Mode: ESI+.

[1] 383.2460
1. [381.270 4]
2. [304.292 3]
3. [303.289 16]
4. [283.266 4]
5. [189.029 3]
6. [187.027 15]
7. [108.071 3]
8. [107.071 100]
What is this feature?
[M+H]+ of C18H38O6S; a weak lead is 2-(2-tetradecoxyethoxy)ethyl hydrogen sulfate, CCCCCCCCCCCCCCOCCOCCOS(=O)(=O)O or something close to it. Likely class: Organic sulfuric acids and derivatives. This scan alone may not settle the call. Confidence 0.60. It comes off at 6.6 min.
Assigned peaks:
  303.289: C18H39O3+ loss of SO3
  187.027: C4H11O6S+
  107.071: C4H11O3+
Ranked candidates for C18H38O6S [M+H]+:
  2-(2-tetradecoxyethoxy)ethyl hydrogen sulfate, CCCCCCCCCCCCCCOCCOCCOS(=O)(=O)O, p=0.60
  something else, p=0.40

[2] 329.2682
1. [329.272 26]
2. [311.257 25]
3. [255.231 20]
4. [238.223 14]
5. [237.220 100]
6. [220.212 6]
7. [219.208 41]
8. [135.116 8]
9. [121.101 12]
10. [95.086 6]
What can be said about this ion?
Likely the lipid MG 16:1 (C19H36O4, [M+H]+). Confidence 0.77. It comes off at 6.8 min.
Assigned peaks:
  329.272: C19H37O4+ (precursor)
  311.257: C19H35O3+ loss of H2O
  255.231: C16H31O2+ loss of C3H6O2
  237.220: C16H29O+ loss of C3H8O3
  135.116: C10H15+
  121.101: C9H13+
  95.086: C7H11+

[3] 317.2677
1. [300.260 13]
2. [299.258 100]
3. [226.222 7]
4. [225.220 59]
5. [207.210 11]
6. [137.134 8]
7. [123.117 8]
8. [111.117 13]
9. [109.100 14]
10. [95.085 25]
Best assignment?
Likely the lipid MG 15:0 (C18H36O4, [M+H]+). Confidence 0.80. It comes off at 6.8 min.
Assigned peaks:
  299.258: C18H35O3+ loss of H2O
  225.220: C15H29O+ loss of C3H8O3
  207.210: C15H27+
  123.117: C9H15+
  111.117: C8H15+
  109.100: C8H13+
  95.085: C7H11+

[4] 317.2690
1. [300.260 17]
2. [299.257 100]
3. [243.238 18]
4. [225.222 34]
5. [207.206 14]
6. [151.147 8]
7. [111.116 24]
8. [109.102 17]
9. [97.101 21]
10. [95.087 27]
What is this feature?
Likely formula C18H36O4 ([M+H]+, ion C18H37O4+). This scan alone may not settle the call. Confidence 0.84. It comes off at 6.8 min.
Assigned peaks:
  299.257: C18H35O3+ loss of H2O
  225.222: C15H29O+ loss of C3H8O3
  151.147: C11H19+
  111.116: C8H15+
  97.101: C7H13+
  95.087: C7H11+

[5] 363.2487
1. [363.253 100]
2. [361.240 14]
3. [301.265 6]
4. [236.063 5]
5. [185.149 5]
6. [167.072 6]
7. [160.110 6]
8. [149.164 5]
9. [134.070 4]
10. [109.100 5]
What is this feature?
Tentative composition C20H36NaO4+. This scan alone may not settle the call. It comes off at 6.5 min.

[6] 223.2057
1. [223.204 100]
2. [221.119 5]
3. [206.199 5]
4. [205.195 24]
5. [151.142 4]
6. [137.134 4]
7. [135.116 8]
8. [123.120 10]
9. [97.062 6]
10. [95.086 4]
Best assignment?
Likely formula C15H26O ([M+H]+, ion C15H27O+). Confidence 0.81. It comes off at 6.8 min.
Assigned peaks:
  223.204: C15H27O+ (precursor)
  205.195: C15H25+ loss of H2O
  135.116: C10H15+ loss of C5H12O
  95.086: C7H11+
Ranked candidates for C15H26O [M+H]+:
  3-methylidene-5-(2,6,6-trimethylcyclohexen-1-yl)pentan-2-ol, C=C(CCC1=C(C)CCCC1(C)C)C(C)O, p=0.05
  Pogostol, C=C(C)C1CCC(C)(O)C2CCC(C)C2C1, p=0.04
  11-Selinen-4alpha-ol, C=C(C)C1CCC2(C)CCCC(C)(O)C2C1, p=0.03
  something else, p=0.88

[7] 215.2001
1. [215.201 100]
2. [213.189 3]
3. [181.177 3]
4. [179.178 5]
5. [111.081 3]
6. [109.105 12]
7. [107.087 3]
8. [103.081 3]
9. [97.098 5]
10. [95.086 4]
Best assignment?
Likely formula C13H26O2 ([M+H]+, ion C13H27O2+). It comes off at 6.5 min.

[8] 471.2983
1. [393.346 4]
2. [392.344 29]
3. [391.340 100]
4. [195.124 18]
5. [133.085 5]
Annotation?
Likely CCCCCCCCCCCCCCOCCOCCOCCOCCOS(=O)(=O)O or a close isomer (C22H46O8S, [M+H]+). Likely class: Organic sulfuric acids and derivatives. Confidence 0.72. It comes off at 6.8 min.
Assigned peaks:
  391.340: C22H47O5+ loss of SO3
  195.124: C8H19O5+
  133.085: C6H13O3+
Ranked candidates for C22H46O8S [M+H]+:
  CCCCCCCCCCCCCCOCCOCCOCCOCCOS(=O)(=O)O, p=0.72
  something else, p=0.28

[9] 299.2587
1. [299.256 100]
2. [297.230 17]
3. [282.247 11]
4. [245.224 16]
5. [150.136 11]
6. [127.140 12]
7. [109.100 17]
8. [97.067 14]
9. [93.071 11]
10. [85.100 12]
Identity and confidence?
Tentative composition C18H35O3+. It comes off at 6.6 min.

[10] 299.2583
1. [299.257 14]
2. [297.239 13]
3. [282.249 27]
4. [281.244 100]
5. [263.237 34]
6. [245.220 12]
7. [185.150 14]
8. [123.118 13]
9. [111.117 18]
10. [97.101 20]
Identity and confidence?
The ion is C18H35O3+. It comes off at 6.5 min.

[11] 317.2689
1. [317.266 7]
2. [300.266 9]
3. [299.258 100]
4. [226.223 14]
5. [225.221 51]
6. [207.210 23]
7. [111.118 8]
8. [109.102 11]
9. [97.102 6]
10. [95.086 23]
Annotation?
Likely the lipid MG 15:0 (C18H36O4, [M+H]+). Confidence 0.79. It comes off at 6.8 min.
Assigned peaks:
  317.266: C18H37O4+ (precursor)
  299.258: C18H35O3+ loss of H2O
  225.221: C15H29O+ loss of C3H8O3
  207.210: C15H27+
  109.102: C8H13+
  97.102: C7H13+
  95.086: C7H11+

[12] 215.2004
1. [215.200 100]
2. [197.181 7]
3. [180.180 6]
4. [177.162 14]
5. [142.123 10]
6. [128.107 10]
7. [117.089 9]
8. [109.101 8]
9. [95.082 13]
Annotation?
The ion is C13H27O2+. This scan alone may not settle the call. It comes off at 6.5 min.

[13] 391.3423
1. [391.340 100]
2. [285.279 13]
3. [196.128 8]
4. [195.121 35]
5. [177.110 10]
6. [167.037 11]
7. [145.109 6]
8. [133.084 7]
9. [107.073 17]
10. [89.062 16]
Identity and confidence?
Likely formula C22H46O5 ([M+H]+, ion C22H47O5+). It comes off at 6.8 min.

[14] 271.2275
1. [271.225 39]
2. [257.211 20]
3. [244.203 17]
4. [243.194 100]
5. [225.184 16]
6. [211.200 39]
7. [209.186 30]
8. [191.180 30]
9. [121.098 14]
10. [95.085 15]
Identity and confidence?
Tentatively the lipid FA 14:1 ester of ethylene glycol (C16H30O3, [M+H]+). This scan alone may not settle the call. Confidence 0.61. It comes off at 6.6 min.
Assigned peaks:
  271.225: C16H31O3+ (precursor)
  257.211: C15H29O3+ loss of CH2
  243.194: C14H27O3+ loss of C2H4
  225.184: C14H25O2+ loss of C2H6O
  191.180: C14H23+ loss of C2H8O3
  95.085: C7H11+

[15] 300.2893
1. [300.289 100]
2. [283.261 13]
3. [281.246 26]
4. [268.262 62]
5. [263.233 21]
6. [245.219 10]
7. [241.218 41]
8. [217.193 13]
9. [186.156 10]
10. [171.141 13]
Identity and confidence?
Likely formula C18H37NO2 ([M+H]+, ion C18H38NO2+). It comes off at 6.8 min.

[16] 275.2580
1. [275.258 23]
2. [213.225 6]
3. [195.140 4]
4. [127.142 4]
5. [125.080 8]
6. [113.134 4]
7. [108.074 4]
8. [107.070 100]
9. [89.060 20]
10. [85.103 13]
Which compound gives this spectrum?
Likely formula C16H34O3 ([M+H]+, ion C16H35O3+). This scan alone may not settle the call. Confidence 0.83. It comes off at 6.7 min.
Assigned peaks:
  275.258: C16H35O3+ (precursor)
  107.070: C4H11O3+
Ranked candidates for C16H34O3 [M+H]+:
  2-(2-dodecoxyethoxy)ethanol, CCCCCCCCCCCCOCCOCCO, p=0.37
  something else, p=0.63

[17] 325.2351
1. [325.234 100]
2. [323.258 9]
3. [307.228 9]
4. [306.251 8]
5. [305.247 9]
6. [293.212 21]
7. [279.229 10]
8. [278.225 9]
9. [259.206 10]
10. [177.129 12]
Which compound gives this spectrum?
Mass differences fit CH2O2 to 279.229. It comes off at 6.6 min.

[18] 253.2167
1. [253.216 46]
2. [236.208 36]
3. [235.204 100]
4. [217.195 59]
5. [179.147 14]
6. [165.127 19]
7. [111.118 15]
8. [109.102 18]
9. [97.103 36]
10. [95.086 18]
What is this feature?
The ion is C16H29O2+. This scan alone may not settle the call. Confidence 0.98. It comes off at 6.8 min.
Assigned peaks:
  253.216: C16H29O2+ (precursor)
  235.204: C16H27O+ loss of H2O
  217.195: C16H25+ loss of 2 H2O
  165.127: C11H17O+ loss of C5H12O
  109.102: C8H13+
  95.086: C7H11+

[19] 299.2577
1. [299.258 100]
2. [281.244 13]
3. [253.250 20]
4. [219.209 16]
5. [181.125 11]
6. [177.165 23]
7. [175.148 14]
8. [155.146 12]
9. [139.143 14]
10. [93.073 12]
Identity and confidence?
The ion is C18H35O3+. It comes off at 6.6 min.

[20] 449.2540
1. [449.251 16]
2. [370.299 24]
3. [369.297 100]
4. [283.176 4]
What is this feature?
Likely 2-[2-(2-tetradecoxyethoxy)ethoxy]ethyl hydrogen sulfate, CCCCCCCCCCCCCCOCCOCCOCCOS(=O)(=O)O or a close isomer (C20H42O7S, [M+Na]+). Likely class: Organic sulfuric acids and derivatives. Confidence 0.77. It comes off at 6.6 min.
Assigned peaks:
  449.251: C20H42NaO7S+ (precursor)
  369.297: C20H42NaO4+ loss of SO3
Ranked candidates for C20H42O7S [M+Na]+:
  2-[2-(2-tetradecoxyethoxy)ethoxy]ethyl hydrogen sulfate, CCCCCCCCCCCCCCOCCOCCOCCOS(=O)(=O)O, p=0.77
  something else, p=0.23

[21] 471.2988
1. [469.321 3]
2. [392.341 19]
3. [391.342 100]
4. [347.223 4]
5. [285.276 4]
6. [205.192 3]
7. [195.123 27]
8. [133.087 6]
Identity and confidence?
Tentative composition C22H47O8S+. Another ion of the same compound would help confirm this. Confidence 0.76. It comes off at 6.8 min.
Assigned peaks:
  391.342: C22H47O5+ loss of SO3
  195.123: C8H19O5+
  133.087: C6H13O3+

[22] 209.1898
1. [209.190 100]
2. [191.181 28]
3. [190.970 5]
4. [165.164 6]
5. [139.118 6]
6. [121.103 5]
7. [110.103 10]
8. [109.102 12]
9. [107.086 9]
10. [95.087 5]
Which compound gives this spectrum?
The ion is C14H25O+. It comes off at 6.6 min.

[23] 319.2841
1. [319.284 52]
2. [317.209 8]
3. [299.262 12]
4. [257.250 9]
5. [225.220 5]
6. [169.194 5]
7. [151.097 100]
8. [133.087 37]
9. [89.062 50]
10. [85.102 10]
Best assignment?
Likely formula C18H38O4 ([M+H]+, ion C18H39O4+). This scan alone may not settle the call. Confidence 0.74. It comes off at 6.7 min.
Assigned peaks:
  319.284: C18H39O4+ (precursor)
  225.220: C15H29O+ loss of C3H10O3
  169.194: C12H25+
  151.097: C6H15O4+
  85.102: C6H13+

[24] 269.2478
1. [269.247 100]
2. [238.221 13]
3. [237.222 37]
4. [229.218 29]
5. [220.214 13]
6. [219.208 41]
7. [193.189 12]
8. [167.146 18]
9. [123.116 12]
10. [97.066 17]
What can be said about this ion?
Tentative composition C17H33O2+. It comes off at 6.9 min.

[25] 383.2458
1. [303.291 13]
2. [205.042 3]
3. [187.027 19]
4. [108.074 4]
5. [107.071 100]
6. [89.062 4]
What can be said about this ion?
Likely 2-(2-tetradecoxyethoxy)ethyl hydrogen sulfate, CCCCCCCCCCCCCCOCCOCCOS(=O)(=O)O or a close isomer (C18H38O6S, [M+H]+). Confidence 0.75. It comes off at 6.6 min.
Assigned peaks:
  303.291: C18H39O3+ loss of SO3
  187.027: C4H11O6S+
  107.071: C4H11O3+
Ranked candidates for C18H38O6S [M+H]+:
  2-(2-tetradecoxyethoxy)ethyl hydrogen sulfate, CCCCCCCCCCCCCCOCCOCCOS(=O)(=O)O, p=0.75
  something else, p=0.25

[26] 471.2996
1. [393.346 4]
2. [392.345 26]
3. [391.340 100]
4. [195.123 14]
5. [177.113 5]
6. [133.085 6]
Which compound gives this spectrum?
Likely CCCCCCCCCCCCCCOCCOCCOCCOCCOS(=O)(=O)O or a close isomer (C22H46O8S, [M+H]+). Likely class: Organic sulfuric acids and derivatives. Confidence 0.72. It comes off at 6.8 min.
Assigned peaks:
  391.340: C22H47O5+ loss of SO3
  195.123: C8H19O5+
  177.113: C8H17O4+
  133.085: C6H13O3+
Ranked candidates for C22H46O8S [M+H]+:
  CCCCCCCCCCCCCCOCCOCCOCCOCCOS(=O)(=O)O, p=0.72
  something else, p=0.28

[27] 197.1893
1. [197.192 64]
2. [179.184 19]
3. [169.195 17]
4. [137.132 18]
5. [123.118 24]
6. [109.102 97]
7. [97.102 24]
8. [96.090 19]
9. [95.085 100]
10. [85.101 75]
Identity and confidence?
Mass differences fit CO to 169.195. Formula candidates: C13H25O+ 0.86. If right, neutral C13H24O, [M+H]+. Under C13H25O+: fragment formulas: 169.195 C12H25+, 137.132 C10H17+, 123.118 C9H15+, 109.102 C8H13+, 97.102 C7H13+, 95.085 C7H11+, 85.101 C6H13+. It comes off at 6.7 min.

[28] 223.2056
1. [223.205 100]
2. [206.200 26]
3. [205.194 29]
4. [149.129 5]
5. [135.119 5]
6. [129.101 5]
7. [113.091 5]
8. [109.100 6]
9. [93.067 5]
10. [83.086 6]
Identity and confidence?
Fragments with one fitting formula: 83.086 C6H11+. It comes off at 6.9 min.

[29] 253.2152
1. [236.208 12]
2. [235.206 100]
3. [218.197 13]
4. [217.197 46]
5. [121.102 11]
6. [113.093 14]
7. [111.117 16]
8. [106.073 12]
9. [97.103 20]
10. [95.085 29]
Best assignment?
Likely formula C16H28O2 ([M+H]+, ion C16H29O2+). This scan alone may not settle the call. Confidence 0.77. It comes off at 6.8 min.
Assigned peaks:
  235.206: C16H27O+ loss of H2O
  121.102: C9H13+
  111.117: C8H15+
  95.085: C7H11+

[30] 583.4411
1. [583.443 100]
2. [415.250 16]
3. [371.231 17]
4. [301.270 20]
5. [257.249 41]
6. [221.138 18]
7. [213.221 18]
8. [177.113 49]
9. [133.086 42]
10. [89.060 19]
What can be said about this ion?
The ion is C30H63O10+. Likely class: Organooxygen compounds. Confidence 1.00. It comes off at 6.6 min.
Assigned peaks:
  583.443: C30H63O10+ (precursor)
  415.250: C18H39O10+
  257.249: C16H33O2+
  221.138: C10H21O5+
  213.221: C14H29O+
  133.086: C6H13O3+
  89.060: C4H9O2+

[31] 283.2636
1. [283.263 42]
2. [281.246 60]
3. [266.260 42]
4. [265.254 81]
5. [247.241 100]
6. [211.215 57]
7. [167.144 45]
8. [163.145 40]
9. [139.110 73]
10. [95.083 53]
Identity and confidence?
The ion is C18H35O2+. It comes off at 6.5 min.

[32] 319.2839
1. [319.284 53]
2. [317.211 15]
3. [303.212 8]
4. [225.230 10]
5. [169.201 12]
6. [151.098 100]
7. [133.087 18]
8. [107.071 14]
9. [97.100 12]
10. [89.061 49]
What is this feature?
Likely formula C18H38O4 ([M+H]+, ion C18H39O4+). This scan alone may not settle the call. Confidence 0.88. It comes off at 6.7 min.
Assigned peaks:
  319.284: C18H39O4+ (precursor)
  151.098: C6H15O4+
  107.071: C4H11O3+
  97.100: C7H13+
Ranked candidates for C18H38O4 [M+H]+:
  Triethylene Glycol Monododecyl Ether, CCCCCCCCCCCCOCCOCCOCCO, p=0.30
  something else, p=0.70

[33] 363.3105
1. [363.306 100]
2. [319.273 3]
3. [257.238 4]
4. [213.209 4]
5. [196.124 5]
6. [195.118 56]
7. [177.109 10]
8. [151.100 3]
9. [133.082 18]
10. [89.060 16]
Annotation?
Fragments with one fitting formula: 89.060 C4H9O2+. Possible markers: 89.060 (polyethylene glycol unit). It comes off at 6.7 min.

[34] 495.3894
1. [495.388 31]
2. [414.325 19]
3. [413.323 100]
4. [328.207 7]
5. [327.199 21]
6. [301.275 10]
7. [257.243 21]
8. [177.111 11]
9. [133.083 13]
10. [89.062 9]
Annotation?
Likely formula C26H54O8 ([M+H]+, ion C26H55O8+). This scan alone may not settle the call. Confidence 0.84. It comes off at 6.7 min.
Assigned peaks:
  495.388: C26H55O8+ (precursor)
  413.323: C24H45O5+ loss of C2H10O3
  327.199: C14H31O8+
  301.275: C18H37O3+
  177.111: C8H17O4+
Ranked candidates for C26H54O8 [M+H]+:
  Dodecylheptaglycol, CCCCCCCCCCCCOCCOCCOCCOCCOCCOCCOCCO, p=0.31
  CCCCCCOCCOCCOCCOCCOCCOCCOCCOCCCCCC, p=0.05
  CCCCCCCOCCOCCOCCOCCOCCOCCOCCOCCCCC, p=0.03
  CCCCCCCC(CCCC)OCCOCCOCCOCCOCCOCCOCCO, p=0.03
  something else, p=0.58

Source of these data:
Organism: Homo sapiens
Acquired on: maXis
Preparation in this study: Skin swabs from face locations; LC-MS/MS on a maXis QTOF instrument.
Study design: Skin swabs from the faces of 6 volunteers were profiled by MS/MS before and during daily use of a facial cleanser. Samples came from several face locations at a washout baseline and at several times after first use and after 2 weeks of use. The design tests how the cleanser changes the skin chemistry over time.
Material: facial skin swab
Treatment: Colgate facial cleanser
Time: day 1, 24 hours after first use
Title: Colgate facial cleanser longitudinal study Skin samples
